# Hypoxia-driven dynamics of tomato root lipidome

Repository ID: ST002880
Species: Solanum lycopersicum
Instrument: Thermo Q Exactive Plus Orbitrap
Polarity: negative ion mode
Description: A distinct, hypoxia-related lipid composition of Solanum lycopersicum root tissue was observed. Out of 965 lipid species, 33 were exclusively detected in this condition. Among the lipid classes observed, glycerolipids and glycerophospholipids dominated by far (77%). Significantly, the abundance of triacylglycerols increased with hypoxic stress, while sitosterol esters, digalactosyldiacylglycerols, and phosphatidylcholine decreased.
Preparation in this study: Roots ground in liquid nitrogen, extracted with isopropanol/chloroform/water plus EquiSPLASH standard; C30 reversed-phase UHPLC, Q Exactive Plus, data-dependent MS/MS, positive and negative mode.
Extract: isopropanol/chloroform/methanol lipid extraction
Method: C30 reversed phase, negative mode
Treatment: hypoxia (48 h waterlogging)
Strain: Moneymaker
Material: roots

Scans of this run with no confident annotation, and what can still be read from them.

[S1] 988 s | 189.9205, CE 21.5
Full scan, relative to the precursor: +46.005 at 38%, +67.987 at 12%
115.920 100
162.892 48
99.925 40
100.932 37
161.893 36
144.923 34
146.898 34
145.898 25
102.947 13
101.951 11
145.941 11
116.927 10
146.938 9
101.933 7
Reads as inorganic or metal-containing ion. Confidence 0.80.

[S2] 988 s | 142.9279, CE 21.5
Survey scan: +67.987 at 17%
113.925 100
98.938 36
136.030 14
Reads as inorganic or metal-containing ion. This scan alone may not settle the call. Confidence 0.78.

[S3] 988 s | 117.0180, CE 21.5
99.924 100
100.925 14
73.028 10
Reads as inorganic or metal-containing ion. Confidence 0.80. The spectrum may be mixed.

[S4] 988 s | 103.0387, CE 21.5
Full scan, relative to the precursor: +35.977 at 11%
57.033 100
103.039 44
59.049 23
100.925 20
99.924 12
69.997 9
Neutral losses: CO2 to 59.049, CH2O2 to 57.033.

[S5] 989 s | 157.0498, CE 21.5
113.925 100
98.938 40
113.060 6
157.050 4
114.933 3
Reads as inorganic or metal-containing ion. Confidence 0.80. The spectrum may be mixed.

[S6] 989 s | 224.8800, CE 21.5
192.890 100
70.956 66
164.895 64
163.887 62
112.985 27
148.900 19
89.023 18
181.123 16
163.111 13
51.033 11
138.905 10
Reads as inorganic or metal-containing ion. Confidence 0.80. The spectrum may be mixed.

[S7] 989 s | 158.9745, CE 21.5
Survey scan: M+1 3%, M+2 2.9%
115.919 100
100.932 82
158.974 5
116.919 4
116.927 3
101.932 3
Reads as inorganic or metal-containing ion. Confidence 0.80.

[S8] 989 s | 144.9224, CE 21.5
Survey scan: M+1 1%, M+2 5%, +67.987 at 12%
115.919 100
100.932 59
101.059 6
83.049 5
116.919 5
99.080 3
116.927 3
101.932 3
Reads as inorganic or metal-containing ion. Confidence 0.80.

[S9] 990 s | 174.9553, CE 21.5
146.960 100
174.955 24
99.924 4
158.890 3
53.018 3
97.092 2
Reads as inorganic or metal-containing ion. This scan alone may not settle the call. Confidence 0.78.

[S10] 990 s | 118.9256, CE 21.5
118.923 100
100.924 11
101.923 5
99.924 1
Reads as inorganic or metal-containing ion. Confidence 0.80. The spectrum may be mixed.

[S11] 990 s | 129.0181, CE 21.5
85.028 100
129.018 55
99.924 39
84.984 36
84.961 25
Reads as inorganic or metal-containing ion. Confidence 0.65. The spectrum may be mixed.

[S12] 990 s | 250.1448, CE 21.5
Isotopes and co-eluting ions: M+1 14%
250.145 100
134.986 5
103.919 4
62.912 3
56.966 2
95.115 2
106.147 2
Reads as inorganic or metal-containing ion. This scan alone may not settle the call. Confidence 0.78.

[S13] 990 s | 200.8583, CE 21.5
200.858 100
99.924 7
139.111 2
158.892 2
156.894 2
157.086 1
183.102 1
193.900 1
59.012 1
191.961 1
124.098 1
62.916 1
Reads as inorganic or metal-containing ion. Confidence 0.80.

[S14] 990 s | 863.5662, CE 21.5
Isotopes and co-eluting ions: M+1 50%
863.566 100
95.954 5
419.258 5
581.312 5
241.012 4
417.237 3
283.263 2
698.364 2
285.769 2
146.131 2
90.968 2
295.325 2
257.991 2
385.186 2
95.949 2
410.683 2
Composition C45H84O13P-; not identified further.

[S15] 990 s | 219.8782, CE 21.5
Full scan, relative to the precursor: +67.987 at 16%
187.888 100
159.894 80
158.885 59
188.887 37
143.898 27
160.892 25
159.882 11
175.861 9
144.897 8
Reads as inorganic or metal-containing ion. Confidence 0.80.
